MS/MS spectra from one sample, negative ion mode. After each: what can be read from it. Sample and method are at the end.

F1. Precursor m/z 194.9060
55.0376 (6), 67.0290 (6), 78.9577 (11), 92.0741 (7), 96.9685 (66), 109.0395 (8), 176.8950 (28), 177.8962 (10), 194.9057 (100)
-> Likely inorganic or metal-containing ion. Eluted at 1.6 min. Collision energy 24.

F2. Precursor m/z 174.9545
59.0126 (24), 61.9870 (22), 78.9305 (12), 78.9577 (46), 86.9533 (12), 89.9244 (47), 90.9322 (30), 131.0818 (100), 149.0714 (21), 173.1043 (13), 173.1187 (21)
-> Likely inorganic or metal-containing ion. A better scan would help confirm this. The spectrum may be mixed. Eluted at 1.4 min. Collision energy 24.

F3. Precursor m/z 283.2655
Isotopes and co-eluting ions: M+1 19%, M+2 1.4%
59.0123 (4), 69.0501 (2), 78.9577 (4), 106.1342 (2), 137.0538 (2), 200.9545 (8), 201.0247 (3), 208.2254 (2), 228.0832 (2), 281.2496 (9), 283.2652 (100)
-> Likely formula C18H36O2 ([M-H]-, ion C18H35O2-). Eluted at 1.7 min. Collision energy 24.

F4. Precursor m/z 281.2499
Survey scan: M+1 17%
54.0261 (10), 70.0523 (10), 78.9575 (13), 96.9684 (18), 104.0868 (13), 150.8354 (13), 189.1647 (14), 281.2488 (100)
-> Tentative composition C18H33O2-. Eluted at 1.8 min. Collision energy 24.

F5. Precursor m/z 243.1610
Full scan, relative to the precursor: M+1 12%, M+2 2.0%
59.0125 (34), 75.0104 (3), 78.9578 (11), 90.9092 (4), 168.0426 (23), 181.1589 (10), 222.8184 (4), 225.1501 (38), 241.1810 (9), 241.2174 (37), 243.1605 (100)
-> Likely formula C13H24O4 ([M-H]-, ion C13H23O4-). Eluted at 1.5 min. Collision energy 24.

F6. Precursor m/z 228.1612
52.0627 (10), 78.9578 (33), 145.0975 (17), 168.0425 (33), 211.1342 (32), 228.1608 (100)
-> Tentative composition C12H22NO3-. A better scan would help confirm this. The spectrum may be mixed. Eluted at 1.4 min. Collision energy 24.

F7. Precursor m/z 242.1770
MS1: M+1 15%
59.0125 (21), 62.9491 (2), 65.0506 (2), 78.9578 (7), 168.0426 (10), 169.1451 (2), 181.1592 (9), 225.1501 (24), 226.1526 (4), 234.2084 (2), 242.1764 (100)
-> Ion formula C13H24NO3-; adduct and structure open. A better scan would help confirm this. Eluted at 1.7 min. Collision energy 24.

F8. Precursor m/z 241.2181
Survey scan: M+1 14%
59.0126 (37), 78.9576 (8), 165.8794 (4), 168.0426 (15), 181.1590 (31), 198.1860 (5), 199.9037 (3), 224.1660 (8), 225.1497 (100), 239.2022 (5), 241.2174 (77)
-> Tentative composition C15H29O2-. A better scan would help confirm this. Eluted at 1.7 min. Collision energy 24.

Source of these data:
Organism: Homo sapiens
Mass spectrometer: Thermo Q Exactive Orbitrap
Preparation in this study: Cells extracted with cold methanol (2e6 cells/mL), 30 min at -20C, clarified by centrifugation. Reversed-phase UPLC HSS T3, Q Exactive Orbitrap, top10 DDA, positive and negative modes; LipidSearch.
Sample metadata: strain: THP1; material: cultured cells; genotype: IFITM3 overexpression; group: THP1 Oe-IFITM3; chromatography: Reversed phase; ACQUITY UPLC HSS T3 (150 x 2.1mm,1.8um)
Title: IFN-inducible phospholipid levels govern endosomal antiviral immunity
